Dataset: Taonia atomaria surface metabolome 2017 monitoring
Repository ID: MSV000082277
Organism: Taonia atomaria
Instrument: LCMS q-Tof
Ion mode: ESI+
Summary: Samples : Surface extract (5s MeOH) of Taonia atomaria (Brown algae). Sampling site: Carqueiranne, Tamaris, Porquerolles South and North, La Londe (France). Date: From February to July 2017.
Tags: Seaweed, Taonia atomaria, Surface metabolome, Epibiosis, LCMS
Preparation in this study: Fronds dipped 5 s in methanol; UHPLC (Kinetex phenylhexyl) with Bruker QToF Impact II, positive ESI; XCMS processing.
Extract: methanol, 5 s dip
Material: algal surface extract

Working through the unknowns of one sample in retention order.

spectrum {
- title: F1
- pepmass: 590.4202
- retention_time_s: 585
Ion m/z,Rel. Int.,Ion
45.0332,283,C2H5O+
57.0695,135,C4H9+
71.0853,233,C5H11+
85.1015,181,C6H13+
87.0443,172,C4H7O2+
89.0598,1000,
107.0700,67,C4H11O3+
121.0652,132,C8H9O+
127.1480,54,C9H19+
133.0861,838,
134.0898,80,
147.0804,124,C10H11O+
163.1127,36,
165.0909,297,C10H13O2+
167.1051,44,
177.1124,329,
178.1159,42,
191.1072,55,C12H15O2+
209.1178,142,C12H17O3+
221.1387,45,
247.2057,408,C17H27O+
248.2091,80,
273.2214,70,C19H29O+
291.2323,795,C19H31O2+
292.2368,149,
335.2570,69,
447.2614,90,
573.4012,42,C31H57O9+ (loss of NH3)
}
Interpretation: [M+NH4]+ of C31H56O9; a weak lead is CCCCCCCCCc1ccc(OCCOCCOCCOCCOCCOCCOCCOCCO)cc1 or something close to it. Likely class: Phenol ethers.
Candidates for C31H56O9 [M+NH4]+, with the chance of each: CCCCCCCCCc1ccc(OCCOCCOCCOCCOCCOCCOCCOCCO)cc1: 0.30; CCCCCCC(C)(C)c1ccc(OCCOCCOCCOCCOCCOCCOCCOCCO)cc1: 0.20; something else: 0.50

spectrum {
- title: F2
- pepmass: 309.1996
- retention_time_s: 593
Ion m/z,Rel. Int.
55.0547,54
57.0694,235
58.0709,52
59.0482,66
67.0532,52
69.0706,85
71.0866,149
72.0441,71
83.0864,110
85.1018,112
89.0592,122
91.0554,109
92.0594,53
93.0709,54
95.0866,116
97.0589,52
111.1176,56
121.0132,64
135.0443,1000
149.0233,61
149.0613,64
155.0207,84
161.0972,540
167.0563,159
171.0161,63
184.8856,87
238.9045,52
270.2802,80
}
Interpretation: Small ions: 111.1176 C8H15+, 89.0592 C4H9O2+, 85.1018 C6H13+, 83.0864 C6H11+, 72.0441 C3H6NO+, 69.0706 C5H9+, 59.0482 C3H7O+, 57.0694 C4H9+, 55.0547 C4H7+. Formula: undetermined. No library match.

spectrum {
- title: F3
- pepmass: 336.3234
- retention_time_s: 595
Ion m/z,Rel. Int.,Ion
55.0538,589,C4H7+
57.0333,165,C3H5O+
57.0698,422,C4H9+
67.0540,220,C5H7+
69.0698,888,C5H9+
71.0849,316,C5H11+
79.0542,148,C6H7+
81.0698,741,C6H9+
83.0856,1000,C6H11+
89.0594,161,
91.0539,136,C7H7+
93.0729,269,
95.0856,591,C7H11+
97.1017,531,C7H13+
107.0862,138,C8H11+
109.1014,520,C8H13+
111.0803,140,C7H11O+
114.0910,228,C6H12NO+
121.1016,122,C9H13+
123.1164,204,C9H15+
135.1168,158,C10H15+
137.1336,125,
142.1234,190,C8H16NO+
147.1180,250,
149.0450,194,
167.0557,457,
168.0557,140,
249.1028,133,
}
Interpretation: Tentatively the lipid FA 22:2 amide (C22H41NO, [M+H]+).

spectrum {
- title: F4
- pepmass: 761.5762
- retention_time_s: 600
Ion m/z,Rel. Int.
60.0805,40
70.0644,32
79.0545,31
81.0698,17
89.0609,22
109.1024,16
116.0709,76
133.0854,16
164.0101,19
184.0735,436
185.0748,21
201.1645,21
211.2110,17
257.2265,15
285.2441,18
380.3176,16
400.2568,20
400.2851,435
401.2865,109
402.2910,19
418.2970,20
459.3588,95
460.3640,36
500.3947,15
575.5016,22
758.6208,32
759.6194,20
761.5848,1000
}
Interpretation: Small ions: 116.0709 C5H10NO2+, 79.0545 C6H7+, 70.0644 C4H8N+, 60.0805 C3H10N+. Formula: undetermined. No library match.

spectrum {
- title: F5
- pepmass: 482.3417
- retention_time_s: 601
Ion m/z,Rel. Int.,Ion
45.0331,284,C2H5O+
69.0696,366,C5H9+
71.0850,224,C5H11+
81.0700,307,C6H9+
85.1025,253,
89.0601,1000,
93.0706,269,C7H9+
95.0859,292,C7H11+
105.0695,287,C8H9+
109.1012,517,C8H13+
119.0860,270,C9H11+
121.1018,368,C9H13+
123.1167,259,C9H15+
133.0859,654,
135.1181,281,
147.1180,268,
149.1331,458,C11H17+
159.0654,468,C7H11O4+
159.1162,219,C12H15+
161.1331,454,C12H17+
163.1491,260,
175.1483,279,C13H19+
201.1659,233,
203.1796,231,C15H23+
215.1800,355,C16H23+
271.2418,423,C20H31+
283.1743,253,
299.1491,387,C15H23O6+
}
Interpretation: C27H48NO6+; most likely C27H44O6 as [M+NH4]+. No structure assigned. Likely class: Prenol lipids. A better scan would help confirm this.

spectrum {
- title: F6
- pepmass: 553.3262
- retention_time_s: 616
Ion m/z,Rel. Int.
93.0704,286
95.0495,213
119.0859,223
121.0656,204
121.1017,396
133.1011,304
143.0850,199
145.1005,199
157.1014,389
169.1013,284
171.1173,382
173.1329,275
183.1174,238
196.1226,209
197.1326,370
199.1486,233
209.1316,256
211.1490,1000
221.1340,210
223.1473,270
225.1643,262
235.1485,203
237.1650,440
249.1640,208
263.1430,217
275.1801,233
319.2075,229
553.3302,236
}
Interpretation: Small ions: 173.1329 C13H17+, 171.1173 C13H15+, 169.1013 C13H13+, 157.1014 C12H13+, 145.1005 C11H13+, 143.0850 C11H11+, 133.1011 C10H13+, 121.1017 C9H13+, 121.0656 C8H9O+, 119.0859 C9H11+, 95.0495 C6H7O+, 93.0704 C7H9+. Candidate ion formulas, none certain: C37H45O4+ (96% of fragment height). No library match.

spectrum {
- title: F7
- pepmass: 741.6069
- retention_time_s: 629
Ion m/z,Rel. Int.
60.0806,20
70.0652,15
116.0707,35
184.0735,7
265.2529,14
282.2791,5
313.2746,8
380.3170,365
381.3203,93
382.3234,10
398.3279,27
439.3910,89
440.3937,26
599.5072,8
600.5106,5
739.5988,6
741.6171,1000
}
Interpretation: Small ions: 116.0707 C5H10NO2+, 60.0806 C3H10N+. Formula: undetermined. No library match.

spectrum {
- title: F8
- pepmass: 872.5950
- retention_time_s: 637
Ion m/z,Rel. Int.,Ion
86.0971,17,C5H12N+
104.1070,319,C5H14NO+
105.1101,18,
132.1019,116,C6H14NO2+
178.1072,20,C7H16NO4+
184.0731,8,
544.3655,25,C32H50NO6+
545.3677,8,
562.3740,5,
872.6067,1000,C54H82NO8+ (precursor)
}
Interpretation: Ion formula probably C54H82NO8+.

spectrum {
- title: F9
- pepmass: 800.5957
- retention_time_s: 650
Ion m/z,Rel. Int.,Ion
86.0965,11,C5H12N+
104.1070,158,C5H14NO+
105.1104,8,
132.1019,49,C6H14NO2+
178.1075,11,C7H16NO4+
472.3642,7,C26H50NO6+
544.3638,7,C32H50NO6+
800.6060,1000,C48H82NO8+ (precursor)
}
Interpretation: Ion formula probably C48H82NO8+.

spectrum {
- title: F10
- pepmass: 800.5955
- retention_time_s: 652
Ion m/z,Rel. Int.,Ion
86.0966,10,C5H12N+
104.1071,172,C5H14NO+
105.1104,10,
132.1019,47,C6H14NO2+
178.1077,11,C7H16NO4+
333.2430,5,
472.3647,8,C26H50NO6+
544.3640,6,
800.6061,1000,C48H82NO8+ (precursor)
}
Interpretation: Ion formula probably C48H82NO8+.

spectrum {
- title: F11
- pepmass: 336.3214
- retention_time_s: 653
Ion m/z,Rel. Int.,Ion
55.0538,805,C4H7+
57.0697,351,C4H9+
67.0543,384,C5H7+
69.0697,973,C5H9+
71.0854,297,C5H11+
79.0540,100,C6H7+
81.0701,798,C6H9+
83.0856,1000,C6H11+
85.1016,141,C6H13+
93.0695,166,C7H9+
95.0856,642,C7H11+
97.0650,111,C6H9O+
97.1015,421,C7H13+
100.0759,186,C5H10NO+
107.0865,131,
109.1012,371,C8H13+
111.0802,131,C7H11O+
111.1169,159,C8H15+
114.0913,206,C6H12NO+
121.1015,211,C9H13+
123.1168,178,C9H15+
128.1076,187,C7H14NO+
133.1016,128,C10H13+
135.1171,260,C10H15+
139.1116,107,C9H15O+
149.1324,205,C11H17+
163.1476,105,C12H19+
319.3010,120,C22H39O+ (loss of NH3)
}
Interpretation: Tentatively the lipid FA 22:2 amide (C22H41NO, [M+H]+).

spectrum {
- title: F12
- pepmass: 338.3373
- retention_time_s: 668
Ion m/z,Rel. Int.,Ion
55.0539,483,C4H7+
57.0696,670,C4H9+
67.0541,168,C5H7+
69.0697,903,C5H9+
71.0853,446,C5H11+
79.0542,118,C6H7+
81.0698,445,C6H9+
83.0856,1000,C6H11+
85.1013,237,C6H13+
86.0602,205,C4H8NO+
93.0700,184,C7H9+
95.0858,373,C7H11+
97.0648,197,C6H9O+
97.1014,513,C7H13+
100.0758,261,C5H10NO+
107.0858,137,C8H11+
109.1012,187,C8H13+
111.0806,164,C7H11O+
111.1168,190,C8H15+
114.0915,229,C6H12NO+
121.1013,176,C9H13+
125.0961,108,C8H13O+
128.1071,116,C7H14NO+
135.1170,197,C10H15+
139.1118,86,C9H15O+
142.1227,84,C8H16NO+
149.1325,143,C11H17+
163.1484,87,C12H19+
}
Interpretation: Tentatively the lipid FA 22:1 amide (C22H43NO, [M+H]+).

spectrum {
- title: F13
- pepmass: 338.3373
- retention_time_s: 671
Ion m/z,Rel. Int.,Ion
55.0539,493,C4H7+
57.0696,736,C4H9+
67.0540,182,C5H7+
69.0697,969,C5H9+
71.0854,482,C5H11+
72.0808,80,C4H10N+
79.0543,104,C6H7+
81.0699,436,C6H9+
83.0492,67,C5H7O+
83.0857,1000,C6H11+
84.0890,72,
85.1014,245,C6H13+
86.0604,207,C4H8NO+
93.0703,167,C7H9+
95.0859,331,C7H11+
97.0649,175,C6H9O+
97.1014,487,C7H13+
100.0759,231,C5H10NO+
107.0857,113,C8H11+
109.1014,138,C8H13+
111.0806,141,C7H11O+
111.1171,154,C8H15+
114.0916,193,C6H12NO+
121.1013,133,C9H13+
125.0962,89,C8H13O+
128.1072,102,C7H14NO+
135.1170,145,C10H15+
149.1326,106,C11H17+
}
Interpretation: Tentatively the lipid FA 22:1 amide (C22H43NO, [M+H]+).

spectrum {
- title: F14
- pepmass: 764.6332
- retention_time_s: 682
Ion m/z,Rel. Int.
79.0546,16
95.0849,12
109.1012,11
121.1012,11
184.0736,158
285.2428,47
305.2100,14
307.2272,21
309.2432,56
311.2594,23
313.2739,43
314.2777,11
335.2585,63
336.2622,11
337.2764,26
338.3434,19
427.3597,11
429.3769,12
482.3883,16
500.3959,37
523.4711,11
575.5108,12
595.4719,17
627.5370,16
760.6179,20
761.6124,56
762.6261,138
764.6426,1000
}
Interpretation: Small ions: 121.1012 C9H13+, 109.1012 C8H13+, 95.0849 C7H11+, 79.0546 C6H7+. Formula: undetermined. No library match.

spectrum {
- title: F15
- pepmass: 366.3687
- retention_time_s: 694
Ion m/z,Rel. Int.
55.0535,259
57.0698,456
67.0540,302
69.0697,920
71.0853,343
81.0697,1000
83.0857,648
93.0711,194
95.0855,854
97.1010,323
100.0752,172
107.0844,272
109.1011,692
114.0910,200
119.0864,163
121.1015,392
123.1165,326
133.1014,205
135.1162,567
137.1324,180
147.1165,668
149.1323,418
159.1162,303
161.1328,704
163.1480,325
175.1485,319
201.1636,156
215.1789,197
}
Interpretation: Candidate ion formulas, none certain: C24H48NO+ (96% of fragment height). The first would be C24H47NO as [M+H]+. Assuming C24H48NO+: fragments: 175.1485 C13H19+, 163.1480 C12H19+, 161.1328 C12H17+, 149.1323 C11H17+, 147.1165 C11H15+, 137.1324 C10H17+, 135.1162 C10H15+, 133.1014 C10H13+, 123.1165 C9H15+, 121.1015 C9H13+, 114.0910 C6H12NO+, 109.1011 C8H13+, 100.0752 C5H10NO+, 97.1010 C7H13+, 95.0855 C7H11+, 83.0857 C6H11+, 81.0697 C6H9+, 71.0853 C5H11+, 69.0697 C5H9+, 67.0540 C5H7+, 57.0698 C4H9+, 55.0535 C4H7+. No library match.

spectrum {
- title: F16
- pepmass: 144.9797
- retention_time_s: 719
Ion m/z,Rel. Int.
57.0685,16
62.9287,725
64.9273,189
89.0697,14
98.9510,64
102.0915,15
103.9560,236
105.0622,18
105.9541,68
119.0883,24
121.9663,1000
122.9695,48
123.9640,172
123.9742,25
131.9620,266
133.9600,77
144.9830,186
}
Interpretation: Likely inorganic or metal-containing ion.

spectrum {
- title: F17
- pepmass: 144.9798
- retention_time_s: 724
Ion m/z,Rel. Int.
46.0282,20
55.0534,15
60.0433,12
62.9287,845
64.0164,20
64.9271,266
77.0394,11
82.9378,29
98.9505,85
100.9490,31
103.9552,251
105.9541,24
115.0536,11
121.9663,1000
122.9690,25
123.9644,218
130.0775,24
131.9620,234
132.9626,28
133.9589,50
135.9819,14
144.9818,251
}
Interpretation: Likely inorganic or metal-containing ion.

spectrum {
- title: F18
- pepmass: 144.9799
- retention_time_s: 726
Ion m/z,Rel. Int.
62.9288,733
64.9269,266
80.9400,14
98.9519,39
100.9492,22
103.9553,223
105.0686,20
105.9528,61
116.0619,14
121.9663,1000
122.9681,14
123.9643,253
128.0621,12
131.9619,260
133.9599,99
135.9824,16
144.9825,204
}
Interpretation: Likely inorganic or metal-containing ion.

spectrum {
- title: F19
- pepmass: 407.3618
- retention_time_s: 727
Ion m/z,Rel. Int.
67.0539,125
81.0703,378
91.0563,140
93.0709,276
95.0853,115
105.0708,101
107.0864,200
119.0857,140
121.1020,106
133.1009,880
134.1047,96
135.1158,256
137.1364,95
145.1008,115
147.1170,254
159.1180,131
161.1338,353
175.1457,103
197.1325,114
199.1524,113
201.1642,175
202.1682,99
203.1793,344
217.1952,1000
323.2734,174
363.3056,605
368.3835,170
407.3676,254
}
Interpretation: Small ions: 147.1170 C11H15+, 145.1008 C11H13+, 135.1158 C10H15+, 133.1009 C10H13+, 121.1020 C9H13+, 119.0857 C9H11+, 107.0864 C8H11+, 105.0708 C8H9+, 95.0853 C7H11+, 81.0703 C6H9+, 67.0539 C5H7+. Candidate ion formulas, none certain: C30H47+ (78% of fragment height). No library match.
